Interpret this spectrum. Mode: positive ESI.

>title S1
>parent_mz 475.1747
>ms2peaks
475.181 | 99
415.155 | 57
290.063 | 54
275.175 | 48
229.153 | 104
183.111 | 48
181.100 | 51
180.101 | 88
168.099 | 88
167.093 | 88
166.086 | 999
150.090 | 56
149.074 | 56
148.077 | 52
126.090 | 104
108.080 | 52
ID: No formula scored well. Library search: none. Observed at 3.7 min.

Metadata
Species: Homo sapiens
Instrument: impact
This injection: treatment: surgery (ileocolonic resection or colectomy); material: feces; clinical group: Crohn's disease
Project: SEED Grants - IBD Fecal
